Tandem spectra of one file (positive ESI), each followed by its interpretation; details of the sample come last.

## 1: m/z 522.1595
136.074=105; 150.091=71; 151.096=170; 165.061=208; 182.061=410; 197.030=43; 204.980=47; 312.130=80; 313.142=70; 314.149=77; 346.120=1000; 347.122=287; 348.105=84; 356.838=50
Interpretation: Likely formula C23H27N3O9S ([M+H]+, ion C23H28N3O9S+). Likely class: Organooxygen compounds. Estimated probability 0.76. Elutes at 3.1 min.
Annotated peaks: 312.130 = C17H18N3O3+ | 204.980 = C6H5O6S+ | 182.061 = C9H12NOS+ | 151.096 = C6H15O4+ | 150.091 = C9H12NO+ | 136.074 = C8H10NO+

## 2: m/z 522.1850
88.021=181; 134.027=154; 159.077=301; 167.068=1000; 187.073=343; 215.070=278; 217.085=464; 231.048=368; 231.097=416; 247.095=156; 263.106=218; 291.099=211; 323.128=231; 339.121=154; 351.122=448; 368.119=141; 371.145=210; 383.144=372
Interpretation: Formula candidates: C25H32NO9S+ 0.08. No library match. Elutes at 3.4 min.

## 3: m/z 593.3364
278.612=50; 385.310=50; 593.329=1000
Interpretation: The ion is C30H50NaO10+. Likely class: Steroids and steroid derivatives. Another ion of the same compound would help confirm this. Estimated probability 0.96. Elutes at 4.9 min.
Annotated peaks: 593.329 = precursor | 385.310 = C26H41O2+

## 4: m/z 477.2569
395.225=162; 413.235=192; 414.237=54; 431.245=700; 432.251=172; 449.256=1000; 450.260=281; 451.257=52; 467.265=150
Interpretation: Precursor loses CO to 449.256, CH2O2 to 431.245, CH2O2 + H2O to 413.235. Formula candidates: C32H33N2O2+ 0.09. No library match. Elutes at 6.2 min.

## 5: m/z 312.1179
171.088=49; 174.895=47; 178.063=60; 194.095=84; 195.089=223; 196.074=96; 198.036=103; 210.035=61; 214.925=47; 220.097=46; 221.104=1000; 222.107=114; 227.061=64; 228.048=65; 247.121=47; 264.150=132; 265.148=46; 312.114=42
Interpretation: Likely 6-piperazin-1-ylbenzo[b][1,4]benzothiazepine 11-oxide, O=S1c2ccccc2N=C(N2CCNCC2)c2ccccc21 (C17H17N3OS, [M+H]+). Likely class: Benzothiazepines. Estimated probability 0.75. Elutes at 3.7 min.
Ranked candidates for C17H17N3OS [M+H]+: 6-piperazin-1-ylbenzo[b][1,4]benzothiazepine 11-oxide, O=S1c2ccccc2N=C(N2CCNCC2)c2ccccc21 (0.75) | not listed (0.25)
Annotated peaks: 312.114 = precursor | 247.121 = C17H15N2+ (loss of H3NOS) | 228.048 = C13H10NOS+ (loss of C4H8N2) | 227.061 = C13H11N2S+ (loss of C4H7NO) | 221.104 = C15H13N2+ (loss of C2H5NOS) | 210.035 = C13H8NS+ | 198.036 = C12H8NS+ | 196.074 = C13H10NO+ | 195.089 = C13H11N2+ | 194.095 = C14H12N+ | 178.063 = C13H8N+

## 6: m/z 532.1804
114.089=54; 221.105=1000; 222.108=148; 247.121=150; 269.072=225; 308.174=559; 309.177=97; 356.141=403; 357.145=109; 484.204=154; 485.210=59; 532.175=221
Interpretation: Likely formula C25H29N3O8S ([M+H]+, ion C25H30N3O8S+). Likely class: Benzothiazepines. Estimated probability 0.84. Elutes at 3.6 min.
Ranked candidates for C25H29N3O8S [M+H]+: O=C(O)C1OC(OCCN2CCN(C3=Nc4ccccc4[S+]([O-])c4ccccc43)CC2)C(O)C(O)C1O (in silico) (0.13) | not listed (0.87)
Annotated peaks: 532.175 = precursor | 484.204 = C25H30N3O7+ (loss of OS) | 221.105 = C15H13N2+ | 114.089 = C6H12NO+

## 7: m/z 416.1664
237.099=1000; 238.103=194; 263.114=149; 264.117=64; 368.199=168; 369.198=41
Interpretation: Tentatively O=S1c2cc(O)ccc2N=C(N2CCN(CCOCCO)CC2)c2ccccc21 (C21H25N3O4S, [M+H]+). Likely class: Benzothiazepines. Estimated probability 0.54. Elutes at 3.3 min.
Ranked candidates for C21H25N3O4S [M+H]+: O=S1c2cc(O)ccc2N=C(N2CCN(CCOCCO)CC2)c2ccccc21 (0.54) | O=S1c2ccccc2N=C(N2CCN(CCOCCO)CC2)c2cc(O)ccc21 (in silico) (0.03) | not listed (0.43)
Annotated peaks: 263.114 = C17H15N2O+ | 237.099 = C15H13N2O+

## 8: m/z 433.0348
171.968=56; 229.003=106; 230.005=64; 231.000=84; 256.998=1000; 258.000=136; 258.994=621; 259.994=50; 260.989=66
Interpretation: Likely formula C15H14Cl2N4O7 ([M+H]+, ion C15H15Cl2N4O7+). Estimated probability 0.74. Elutes at 3.3 min.
Ranked candidates for C15H14Cl2N4O7 [M+H]+: Nc1nc(=O)c(-c2cccc(Cl)c2Cl)nn1C1OC(C(=O)O)C(O)C(O)C1O (0.11) | Nc1nnc(-c2cccc(Cl)c2Cl)c(=O)n1C1OC(C(=O)O)C(O)C(O)C1O (in silico) (0.04) | not listed (0.85)

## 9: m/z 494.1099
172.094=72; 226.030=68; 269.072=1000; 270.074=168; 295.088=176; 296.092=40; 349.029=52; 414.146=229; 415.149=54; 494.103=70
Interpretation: Likely formula C21H23N3O7S2 ([M+H]+, ion C21H24N3O7S2+). Estimated probability 0.81. Elutes at 3.2 min.
Annotated peaks: 494.103 = precursor | 414.146 = C21H24N3O4S+ (loss of SO3) | 172.094 = C8H14NO3+

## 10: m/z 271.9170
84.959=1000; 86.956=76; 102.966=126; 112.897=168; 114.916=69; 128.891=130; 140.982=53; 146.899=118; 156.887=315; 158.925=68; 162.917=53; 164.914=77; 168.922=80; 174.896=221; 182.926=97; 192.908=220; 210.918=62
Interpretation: Reads as inorganic or metal-containing ion. Estimated probability 0.80. Elutes at 13.5 min.

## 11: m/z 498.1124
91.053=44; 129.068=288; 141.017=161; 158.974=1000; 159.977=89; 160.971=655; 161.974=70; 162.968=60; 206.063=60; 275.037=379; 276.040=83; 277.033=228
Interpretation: Best ion formula, uncertain: C23H26Cl2NO7+. Estimated probability 0.59. Elutes at 5.8 min.
Annotated peaks: 277.033 = C13H9O7+ | 275.037 = C16H13Cl2+ | 206.063 = C7H12NO6+ | 160.971 = C4HO7+ | 158.974 = C7H5Cl2+ | 141.017 = C6H5O4+ | 129.068 = C10H9+ | 91.053 = C7H7+

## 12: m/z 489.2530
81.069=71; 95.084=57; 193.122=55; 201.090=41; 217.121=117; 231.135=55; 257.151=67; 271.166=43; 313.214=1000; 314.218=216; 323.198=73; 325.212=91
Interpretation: Best ion formula, uncertain: C27H37O8+. Estimated probability 0.77. Elutes at 5.7 min.
Annotated peaks: 325.212 = C22H29O2+ | 323.198 = C22H27O2+ | 313.214 = C21H29O2+ | 271.166 = C18H23O2+ | 257.151 = C17H21O2+ | 231.135 = C15H19O2+ | 217.121 = C14H17O2+ | 201.090 = C13H13O2+ | 193.122 = C12H17O2+ | 95.084 = C7H11+ | 81.069 = C6H9+

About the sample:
Organism: Homo sapiens
MS platform: maXis
Preparation in this study: Stool extracted overnight at 4 C in 70% methanol with sulfamethoxazole standard, diluted 1:4; Kinetex C18 UPLC, Bruker maxis qTOF, positive mode, data-dependent MS2.
This injection: material: feces; clinical group: Crohn's disease
Dataset: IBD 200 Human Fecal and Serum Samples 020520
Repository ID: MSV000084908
